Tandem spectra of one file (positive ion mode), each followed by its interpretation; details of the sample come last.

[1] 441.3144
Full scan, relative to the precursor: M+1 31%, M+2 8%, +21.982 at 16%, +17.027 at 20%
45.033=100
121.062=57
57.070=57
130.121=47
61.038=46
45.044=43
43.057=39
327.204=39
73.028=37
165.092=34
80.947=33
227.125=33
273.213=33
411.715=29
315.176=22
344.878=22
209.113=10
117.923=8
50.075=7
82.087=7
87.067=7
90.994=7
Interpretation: Low-mass fragments fit 73.028 C3H5O2+, 57.070 C4H9+, 45.033 C2H5O+. Retention time: 24.2 min. CE 20.

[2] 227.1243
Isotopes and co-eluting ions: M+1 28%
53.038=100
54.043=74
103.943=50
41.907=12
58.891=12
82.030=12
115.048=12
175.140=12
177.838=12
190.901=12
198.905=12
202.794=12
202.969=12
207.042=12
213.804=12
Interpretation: Low-mass fragments fit 82.030 C4H4NO+. Retention time: 24.2 min. CE 20.

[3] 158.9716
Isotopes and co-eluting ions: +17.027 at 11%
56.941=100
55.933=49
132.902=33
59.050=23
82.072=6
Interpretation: Reads as inorganic or metal-containing ion. Retention time: 24.2 min. CE 20.

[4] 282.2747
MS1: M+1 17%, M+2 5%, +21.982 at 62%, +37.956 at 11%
45.033=100 "C2H5O+"
55.053=60 "C4H7+"
282.274=47
69.069=42 "C5H9+"
82.107=11
102.020=11
138.960=11
178.060=11
240.221=11
279.789=11
Interpretation: Tentative composition C18H36NO+. A better scan would help confirm this. Retention time: 24.2 min. CE 20.

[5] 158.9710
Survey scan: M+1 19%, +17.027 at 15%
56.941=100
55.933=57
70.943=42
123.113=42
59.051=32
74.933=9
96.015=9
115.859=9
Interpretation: Reads as inorganic or metal-containing ion. Retention time: 24.2 min. CE 20.

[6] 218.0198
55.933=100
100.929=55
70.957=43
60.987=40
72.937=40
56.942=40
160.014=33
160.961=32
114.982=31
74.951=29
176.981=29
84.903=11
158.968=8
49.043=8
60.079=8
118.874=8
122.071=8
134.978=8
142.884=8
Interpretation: Reads as inorganic or metal-containing ion. Retention time: 24.2 min. CE 20.

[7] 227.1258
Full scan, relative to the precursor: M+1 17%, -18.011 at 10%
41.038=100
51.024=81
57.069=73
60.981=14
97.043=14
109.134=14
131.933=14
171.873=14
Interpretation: Formula candidates: C12H19O4+, score 0.57. The first would be C12H18O4 as [M+H]+. Assuming C12H19O4+: peaks explained: 57.069 C4H9+, 51.024 C4H3+, 41.038 C3H5+. Retention time: 24.2 min. CE 20.

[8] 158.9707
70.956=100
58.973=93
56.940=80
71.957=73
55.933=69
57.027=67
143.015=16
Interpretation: Reads as inorganic or metal-containing ion. Retention time: 24.2 min. CE 20.

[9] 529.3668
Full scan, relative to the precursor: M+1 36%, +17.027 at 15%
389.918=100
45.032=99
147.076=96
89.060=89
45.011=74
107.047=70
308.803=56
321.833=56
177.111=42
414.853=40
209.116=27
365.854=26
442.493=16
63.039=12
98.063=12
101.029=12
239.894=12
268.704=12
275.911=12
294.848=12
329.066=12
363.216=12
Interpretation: Low-mass fragments fit 89.060 C4H9O2+, 45.032 C2H5O+. Retention time: 24.2 min. CE 20.

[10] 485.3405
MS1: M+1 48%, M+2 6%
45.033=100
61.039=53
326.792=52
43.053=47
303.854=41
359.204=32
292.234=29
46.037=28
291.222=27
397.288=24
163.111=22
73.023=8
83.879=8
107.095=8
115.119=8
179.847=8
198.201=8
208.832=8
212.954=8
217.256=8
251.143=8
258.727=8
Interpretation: Low-mass fragments fit 45.033 C2H5O+, 43.053 C3H7+. Retention time: 24.2 min. CE 20.

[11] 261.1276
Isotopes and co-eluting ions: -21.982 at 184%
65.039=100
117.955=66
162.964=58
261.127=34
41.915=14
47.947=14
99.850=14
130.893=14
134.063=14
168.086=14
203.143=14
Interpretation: Tentative composition C10H22NaO6+. This ion alone may not settle the call. Much of the strong signal is not assigned to this ion. Retention time: 24.2 min. CE 20.

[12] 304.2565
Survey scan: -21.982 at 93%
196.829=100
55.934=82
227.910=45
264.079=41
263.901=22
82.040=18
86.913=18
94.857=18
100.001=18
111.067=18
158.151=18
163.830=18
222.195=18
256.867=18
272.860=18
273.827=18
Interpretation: Tentative composition C18H35NNaO+. This ion alone may not settle the call. Much of the strong signal is not assigned to this ion. Retention time: 24.2 min. CE 20.

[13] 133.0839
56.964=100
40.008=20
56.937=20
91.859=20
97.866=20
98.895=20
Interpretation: Tentative composition C6H13O3+. A better scan would help confirm this. Much of the strong signal is not assigned to this ion. Retention time: 24.2 min. CE 20.

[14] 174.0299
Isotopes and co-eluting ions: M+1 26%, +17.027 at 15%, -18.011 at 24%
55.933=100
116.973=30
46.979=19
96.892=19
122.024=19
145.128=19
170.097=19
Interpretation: Reads as inorganic or metal-containing ion. Retention time: 24.2 min. CE 20.

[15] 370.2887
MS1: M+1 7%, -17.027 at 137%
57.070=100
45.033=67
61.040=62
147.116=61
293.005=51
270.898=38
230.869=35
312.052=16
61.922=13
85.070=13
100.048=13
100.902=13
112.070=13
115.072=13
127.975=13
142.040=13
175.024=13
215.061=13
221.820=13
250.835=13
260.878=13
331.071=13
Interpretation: Tentative composition C21H40NO4+. A better scan would help confirm this. Much of the strong signal is not assigned to this ion. Retention time: 24.3 min. CE 20.

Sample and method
Source: Homo sapiens
MS platform: Bruker TIMS tof MS
Preparation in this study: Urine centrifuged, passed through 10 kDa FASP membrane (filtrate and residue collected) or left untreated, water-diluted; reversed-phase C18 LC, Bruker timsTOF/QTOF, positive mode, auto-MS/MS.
Extract: untreated raw urine
Material: urine
Sample: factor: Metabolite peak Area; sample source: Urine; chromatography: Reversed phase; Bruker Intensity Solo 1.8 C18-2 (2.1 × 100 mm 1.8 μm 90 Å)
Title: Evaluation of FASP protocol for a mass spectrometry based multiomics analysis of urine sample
